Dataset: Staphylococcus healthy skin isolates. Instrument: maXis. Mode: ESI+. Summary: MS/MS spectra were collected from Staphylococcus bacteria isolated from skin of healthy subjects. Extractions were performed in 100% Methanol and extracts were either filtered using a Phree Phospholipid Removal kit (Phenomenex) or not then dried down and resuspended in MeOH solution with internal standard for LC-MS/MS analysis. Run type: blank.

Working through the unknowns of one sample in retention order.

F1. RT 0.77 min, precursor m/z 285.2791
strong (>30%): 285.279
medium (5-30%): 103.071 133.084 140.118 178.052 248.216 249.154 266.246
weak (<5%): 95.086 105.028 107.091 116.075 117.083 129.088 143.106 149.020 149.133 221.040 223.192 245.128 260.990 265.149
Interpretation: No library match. No formula scored well.

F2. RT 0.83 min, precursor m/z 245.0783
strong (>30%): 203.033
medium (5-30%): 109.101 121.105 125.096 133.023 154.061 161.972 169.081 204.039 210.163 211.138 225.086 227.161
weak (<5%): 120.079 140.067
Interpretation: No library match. Tentative formulas, best first: C14H13O4+ (48% of fragment height). Neutral losses: C3H6 to 203.033.

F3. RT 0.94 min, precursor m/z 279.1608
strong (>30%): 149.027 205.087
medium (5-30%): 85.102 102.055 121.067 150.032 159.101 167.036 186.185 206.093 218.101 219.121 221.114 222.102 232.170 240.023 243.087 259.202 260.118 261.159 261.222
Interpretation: Ion C16H23O4+, likely [M+H]+ of C16H22O4; structure open. Some main peaks are unassigned, so the spectrum may be mixed.

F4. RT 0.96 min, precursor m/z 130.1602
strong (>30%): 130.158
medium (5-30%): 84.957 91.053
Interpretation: Best ion formula, uncertain: C8H20N+. A better scan would help confirm this.

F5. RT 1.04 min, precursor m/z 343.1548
strong (>30%): 163.076 [C10H11O2+ (C10H12O3 lost)]
medium (5-30%): 83.087 [C6H11+] 105.032 [C7H5O+ benzoyl] 125.007 149.060 [C9H9O2+ (C11H14O3 lost)] 162.983 163.031 180.132 184.111 186.118 205.184 263.181 282.253 282.289 285.277 302.250 325.225 326.018 327.002 341.274 341.337
weak (<5%): 286.282
Interpretation: Likely Di(propylene glycol) dibenzoate, CC(COCC(C)OC(=O)c1ccccc1)OC(=O)c1ccccc1 (C20H22O5, [M+H]+). (p = 0.83).
Chance of each structure for C20H22O5 [M+H]+: Di(propylene glycol) dibenzoate, CC(COCC(C)OC(=O)c1ccccc1)OC(=O)c1ccccc1 0.83; something else 0.17

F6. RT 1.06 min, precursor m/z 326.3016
strong (>30%): 95.087 [C7H11+] 285.281 [C18H37O2+ (C2H3N lost)]
medium (5-30%): 91.057 98.105 103.074 [C5H11O2+] 109.105 113.089 167.140 171.078 203.056 213.181 244.107 247.238 266.150 267.261 271.933 275.150 286.292 287.158 303.289 307.179 307.297
Interpretation: Best ion formula, uncertain: C20H40NO2+. (p = 0.66)

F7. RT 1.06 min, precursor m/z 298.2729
strong (>30%): 239.235 [C16H31O+ (C2H5NO lost)] 257.247 [C16H33O2+ (C2H3N lost)]
medium (5-30%): 95.082 98.108 103.075 [C5H11O2+ (C13H25N lost)] 107.092 111.120 127.154 129.092 [C7H13O2+ (C11H23N lost)] 137.140 165.163 [C12H21+ (C6H15NO2 lost)] 169.159 [C11H21O+ (C7H15NO lost)] 177.128 201.125 206.983 221.199 241.151 243.212 257.196 258.257 276.268 283.036
Interpretation: Best ion formula, uncertain: C18H36NO2+. (p = 0.85)

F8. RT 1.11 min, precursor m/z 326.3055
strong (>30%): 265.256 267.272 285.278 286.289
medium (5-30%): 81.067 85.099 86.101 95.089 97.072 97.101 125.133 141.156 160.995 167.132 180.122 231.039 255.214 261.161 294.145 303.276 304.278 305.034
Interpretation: Composition C20H40NO2+; not identified further. Some main peaks are unassigned, so the spectrum may be mixed.
